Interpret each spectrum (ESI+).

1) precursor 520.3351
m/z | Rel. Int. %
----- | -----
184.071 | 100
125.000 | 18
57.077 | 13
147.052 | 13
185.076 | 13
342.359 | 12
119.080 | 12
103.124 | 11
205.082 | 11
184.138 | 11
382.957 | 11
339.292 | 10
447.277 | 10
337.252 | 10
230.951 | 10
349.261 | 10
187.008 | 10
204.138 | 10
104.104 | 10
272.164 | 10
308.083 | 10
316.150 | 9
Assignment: Tentative composition C26H51NO7P+. RT 6.3 min.

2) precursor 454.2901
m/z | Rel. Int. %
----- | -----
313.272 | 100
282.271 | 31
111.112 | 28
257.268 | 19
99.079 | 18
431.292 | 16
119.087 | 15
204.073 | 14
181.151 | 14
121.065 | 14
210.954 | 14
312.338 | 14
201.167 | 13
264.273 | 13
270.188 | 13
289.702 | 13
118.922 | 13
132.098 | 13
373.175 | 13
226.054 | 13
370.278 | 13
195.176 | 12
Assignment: Tentative composition C21H45NO7P+. RT 6.4 min.

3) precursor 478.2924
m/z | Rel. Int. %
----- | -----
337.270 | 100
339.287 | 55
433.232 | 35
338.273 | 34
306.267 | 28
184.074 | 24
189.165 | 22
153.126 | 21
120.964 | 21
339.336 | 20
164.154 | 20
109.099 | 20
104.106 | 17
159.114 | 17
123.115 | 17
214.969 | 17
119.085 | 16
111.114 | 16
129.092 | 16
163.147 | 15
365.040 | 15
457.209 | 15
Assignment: Tentative composition C23H45NO7P+. This scan alone may not settle the call. RT 6.5 min.

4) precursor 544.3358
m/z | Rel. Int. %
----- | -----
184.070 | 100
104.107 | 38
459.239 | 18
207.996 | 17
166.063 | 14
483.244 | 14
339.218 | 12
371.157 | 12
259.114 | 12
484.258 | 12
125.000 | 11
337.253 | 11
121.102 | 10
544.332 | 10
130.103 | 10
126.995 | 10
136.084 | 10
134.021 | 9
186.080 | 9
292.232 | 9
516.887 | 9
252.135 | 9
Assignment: Likely formula C28H50NO7P ([M+H]+, ion C28H51NO7P+). RT 6.6 min.

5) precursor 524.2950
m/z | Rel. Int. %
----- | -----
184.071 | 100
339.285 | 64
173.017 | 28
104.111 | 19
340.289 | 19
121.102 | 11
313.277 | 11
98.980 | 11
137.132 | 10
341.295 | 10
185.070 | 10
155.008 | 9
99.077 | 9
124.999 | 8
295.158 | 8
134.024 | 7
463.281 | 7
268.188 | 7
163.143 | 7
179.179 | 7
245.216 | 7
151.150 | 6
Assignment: Tentative composition C24H47NO9P+. This scan alone may not settle the call. RT 6.6 min.

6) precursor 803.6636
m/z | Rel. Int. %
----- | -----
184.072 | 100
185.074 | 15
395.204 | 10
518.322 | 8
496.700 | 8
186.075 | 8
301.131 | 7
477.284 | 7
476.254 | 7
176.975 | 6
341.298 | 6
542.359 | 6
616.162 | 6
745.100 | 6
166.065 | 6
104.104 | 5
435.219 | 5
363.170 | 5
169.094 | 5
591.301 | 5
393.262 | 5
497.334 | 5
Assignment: Tentative composition C45H92N2O7P+. This scan alone may not settle the call. Estimated probability 0.73. RT 6.7 min.
Peaks:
  166.065 C12H8N+
  497.334 C23H50N2O7P+

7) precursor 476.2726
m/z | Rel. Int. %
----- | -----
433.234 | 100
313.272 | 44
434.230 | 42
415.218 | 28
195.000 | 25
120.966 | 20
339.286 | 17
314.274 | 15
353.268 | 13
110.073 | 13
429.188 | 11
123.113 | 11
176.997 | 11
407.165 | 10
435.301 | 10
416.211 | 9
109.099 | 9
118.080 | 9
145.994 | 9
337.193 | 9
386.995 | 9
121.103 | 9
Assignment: Likely the lipid LPE 16:0 (C21H44NO7P, [M+Na]+). Estimated probability 0.75. RT 6.7 min.
Peaks:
  313.272 C19H37O3+
  337.193 C19H30O3P+
  339.286 C19H40NaO3+
  415.218 C19H37NaO6P+
  433.234 C19H39NaO7P+

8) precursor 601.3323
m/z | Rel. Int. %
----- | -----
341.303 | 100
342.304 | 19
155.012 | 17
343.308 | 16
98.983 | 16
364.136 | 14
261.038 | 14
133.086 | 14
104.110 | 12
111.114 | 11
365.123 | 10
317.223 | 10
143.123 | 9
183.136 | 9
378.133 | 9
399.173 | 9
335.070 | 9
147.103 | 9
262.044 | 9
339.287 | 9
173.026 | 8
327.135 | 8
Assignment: Tentatively the lipid LPI 18:0 (C27H53O12P, [M+H]+). Estimated probability 0.58. RT 6.7 min.
Peaks:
  98.983 H4O4P+
  133.086 C6H13O3+
  317.223 C17H34O3P+
  339.287 C21H39O3+
  341.303 C21H41O3+

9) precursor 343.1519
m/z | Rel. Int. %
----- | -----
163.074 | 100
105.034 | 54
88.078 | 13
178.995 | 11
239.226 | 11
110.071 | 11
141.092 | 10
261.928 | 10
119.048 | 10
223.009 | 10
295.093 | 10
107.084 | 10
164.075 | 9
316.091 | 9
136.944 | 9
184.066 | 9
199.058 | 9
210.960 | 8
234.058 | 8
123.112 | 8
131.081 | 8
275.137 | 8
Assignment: [M+H]+ of C20H22O5; probably Di(propylene glycol) dibenzoate, CC(COCC(C)OC(=O)c1ccccc1)OC(=O)c1ccccc1 or a near isomer. Estimated probability 0.75. RT 6.7 min.
Ranked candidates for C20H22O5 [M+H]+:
  41% Di(propylene glycol) dibenzoate, CC(COCC(C)OC(=O)c1ccccc1)OC(=O)c1ccccc1
  19% 2-(2-benzoyloxypropoxy)propyl benzoate, CC(COC(=O)c1ccccc1)OCC(C)OC(=O)c1ccccc1
  12% 3-(3-benzoyloxypropoxy)propyl benzoate, O=C(OCCCOCCCOC(=O)c1ccccc1)c1ccccc1
  3% 3-(2-benzoyloxypropoxy)propyl benzoate, CC(COCCCOC(=O)c1ccccc1)OC(=O)c1ccccc1
  25% other
Peaks:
  105.034 C7H5O+
  119.048 C8H7O+
  163.074 C10H11O2+
  295.093 C18H15O4+

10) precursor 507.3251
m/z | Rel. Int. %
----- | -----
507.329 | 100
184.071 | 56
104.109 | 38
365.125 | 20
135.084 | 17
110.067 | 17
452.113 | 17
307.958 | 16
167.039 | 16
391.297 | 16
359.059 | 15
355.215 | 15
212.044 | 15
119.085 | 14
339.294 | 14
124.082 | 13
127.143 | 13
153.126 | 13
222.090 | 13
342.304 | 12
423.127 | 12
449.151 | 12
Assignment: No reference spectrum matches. Formula: undetermined. Low-mass fragments fit 119.085 C9H11+. RT 6.9 min.

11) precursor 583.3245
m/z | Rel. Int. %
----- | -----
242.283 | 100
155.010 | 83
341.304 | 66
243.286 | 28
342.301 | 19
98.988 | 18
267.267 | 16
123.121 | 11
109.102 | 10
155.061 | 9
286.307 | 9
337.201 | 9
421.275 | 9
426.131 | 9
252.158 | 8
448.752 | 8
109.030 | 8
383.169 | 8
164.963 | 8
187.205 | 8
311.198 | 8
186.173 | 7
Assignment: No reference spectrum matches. Formula: undetermined. Low-mass fragments fit 109.102 C8H13+. RT 7.0 min.

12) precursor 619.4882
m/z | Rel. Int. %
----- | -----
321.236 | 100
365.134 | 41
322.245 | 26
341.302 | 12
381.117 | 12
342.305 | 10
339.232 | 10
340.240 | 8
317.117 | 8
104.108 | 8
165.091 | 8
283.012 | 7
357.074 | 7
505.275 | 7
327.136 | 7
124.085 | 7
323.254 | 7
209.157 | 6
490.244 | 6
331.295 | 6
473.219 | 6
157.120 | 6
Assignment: Tentative composition C36H68NaO6+. This scan alone may not settle the call. Much of the strong signal is not assigned to this ion. RT 7.0 min.

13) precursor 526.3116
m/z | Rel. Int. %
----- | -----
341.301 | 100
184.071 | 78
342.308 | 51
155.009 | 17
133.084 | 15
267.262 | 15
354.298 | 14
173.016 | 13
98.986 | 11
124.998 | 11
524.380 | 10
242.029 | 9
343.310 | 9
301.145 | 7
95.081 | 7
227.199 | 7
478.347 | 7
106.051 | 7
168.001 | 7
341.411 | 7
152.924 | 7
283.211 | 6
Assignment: Composition C24H49NO9P+; not identified further. This scan alone may not settle the call. RT 7.2 min.

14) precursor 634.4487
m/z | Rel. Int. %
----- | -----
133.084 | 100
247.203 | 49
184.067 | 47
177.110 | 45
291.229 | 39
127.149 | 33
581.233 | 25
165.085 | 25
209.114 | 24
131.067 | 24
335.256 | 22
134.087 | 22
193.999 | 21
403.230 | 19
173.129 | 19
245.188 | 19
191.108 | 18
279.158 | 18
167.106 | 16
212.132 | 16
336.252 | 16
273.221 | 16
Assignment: Composition C33H64NO10+; not identified further. This scan alone may not settle the call. Much of the strong signal is not assigned to this ion. RT 7.2 min.

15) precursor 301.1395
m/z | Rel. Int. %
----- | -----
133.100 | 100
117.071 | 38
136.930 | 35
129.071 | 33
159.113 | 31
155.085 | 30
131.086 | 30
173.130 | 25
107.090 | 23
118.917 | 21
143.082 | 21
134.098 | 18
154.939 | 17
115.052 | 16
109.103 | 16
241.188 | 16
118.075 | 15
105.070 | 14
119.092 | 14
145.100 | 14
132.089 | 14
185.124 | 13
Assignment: Composition C16H22NaO4+; not identified further. RT 7.2 min.

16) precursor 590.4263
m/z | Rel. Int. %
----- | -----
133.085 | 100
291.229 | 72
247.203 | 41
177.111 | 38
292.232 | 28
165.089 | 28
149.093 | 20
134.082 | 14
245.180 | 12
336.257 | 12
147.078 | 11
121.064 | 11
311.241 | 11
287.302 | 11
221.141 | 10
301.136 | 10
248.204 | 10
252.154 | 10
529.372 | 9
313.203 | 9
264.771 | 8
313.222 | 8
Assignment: Tentatively CCCCCCCCCc1ccc(OCCOCCOCCOCCOCCOCCOCCOCCO)cc1 (C31H56O9, [M+NH4]+). This scan alone may not settle the call. Estimated probability 0.58. RT 7.2 min.
Ranked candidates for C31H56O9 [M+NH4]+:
  58% CCCCCCCCCc1ccc(OCCOCCOCCOCCOCCOCCOCCOCCO)cc1
  42% other
Peaks:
  121.064 C8H9O+
  165.089 C10H13O2+
  291.229 C19H31O2+
  529.372 C29H53O8+

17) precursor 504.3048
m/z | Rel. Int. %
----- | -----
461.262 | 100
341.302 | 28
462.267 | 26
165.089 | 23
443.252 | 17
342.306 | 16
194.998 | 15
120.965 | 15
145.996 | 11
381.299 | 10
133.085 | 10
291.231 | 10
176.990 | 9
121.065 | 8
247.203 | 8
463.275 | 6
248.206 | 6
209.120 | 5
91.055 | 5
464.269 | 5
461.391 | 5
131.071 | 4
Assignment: Tentatively the lipid LPE 18:0 (C23H48NO7P, [M+Na]+). Estimated probability 0.61. RT 7.2 min.
Peaks:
  91.055 C7H7+
  121.065 C8H9O+
  133.085 C6H13O3+
  145.996 C2H6NNaO3P+
  165.089 C8H14NaO2+
  341.302 C21H41O3+
  443.252 C21H41NaO6P+
  461.262 C21H43NaO7P+
  463.275 C21H45NaO7P+

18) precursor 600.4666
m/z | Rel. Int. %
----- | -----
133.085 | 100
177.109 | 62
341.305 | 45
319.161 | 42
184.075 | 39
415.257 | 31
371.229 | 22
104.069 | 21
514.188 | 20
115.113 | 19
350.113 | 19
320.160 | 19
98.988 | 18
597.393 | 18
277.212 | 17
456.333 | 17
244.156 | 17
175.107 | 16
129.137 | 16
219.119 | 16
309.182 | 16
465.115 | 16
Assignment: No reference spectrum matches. Formula: undetermined. Low-mass fragments fit 129.137 C7H17N2+, 104.069 C4H10NO2+. RT 7.2 min.

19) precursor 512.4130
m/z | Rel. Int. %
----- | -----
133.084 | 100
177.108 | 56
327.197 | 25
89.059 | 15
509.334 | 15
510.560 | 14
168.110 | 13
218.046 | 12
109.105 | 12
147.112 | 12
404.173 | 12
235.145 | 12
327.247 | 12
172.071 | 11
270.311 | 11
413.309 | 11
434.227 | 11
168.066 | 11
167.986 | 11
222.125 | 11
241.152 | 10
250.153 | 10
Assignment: Likely formula C26H54O8 ([M+NH4]+, ion C26H58NO8+). Much of the strong signal is not assigned to this ion. RT 7.3 min.

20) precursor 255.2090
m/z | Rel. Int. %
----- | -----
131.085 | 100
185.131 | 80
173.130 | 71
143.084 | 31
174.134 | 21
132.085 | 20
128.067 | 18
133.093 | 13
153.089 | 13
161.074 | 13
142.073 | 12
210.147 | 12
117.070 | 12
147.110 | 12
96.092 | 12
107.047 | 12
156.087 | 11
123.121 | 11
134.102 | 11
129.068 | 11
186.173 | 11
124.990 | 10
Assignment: Tentative composition C19H27+. Much of the strong signal is not assigned to this ion. RT 7.3 min.

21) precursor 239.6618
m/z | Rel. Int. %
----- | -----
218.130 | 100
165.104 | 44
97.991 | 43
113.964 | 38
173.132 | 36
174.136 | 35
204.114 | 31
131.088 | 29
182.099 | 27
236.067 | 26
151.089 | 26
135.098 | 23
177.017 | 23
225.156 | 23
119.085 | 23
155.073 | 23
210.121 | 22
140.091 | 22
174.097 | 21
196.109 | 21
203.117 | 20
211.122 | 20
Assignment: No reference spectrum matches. Formula: undetermined. RT 7.4 min.

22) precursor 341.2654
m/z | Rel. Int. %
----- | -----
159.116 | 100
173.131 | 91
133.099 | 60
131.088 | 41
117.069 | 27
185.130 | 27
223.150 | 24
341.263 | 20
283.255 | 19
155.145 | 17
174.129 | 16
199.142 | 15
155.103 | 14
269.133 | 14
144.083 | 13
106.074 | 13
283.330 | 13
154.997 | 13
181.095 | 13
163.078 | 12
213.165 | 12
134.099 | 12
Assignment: Tentative composition C20H37O4+. Much of the strong signal is not assigned to this ion. RT 7.4 min.

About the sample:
Source given for the study: Homo sapiens
Acquired on: maXis
Dose: pH 5
Study: WinCF pH Experiment Dec 2015
MassIVE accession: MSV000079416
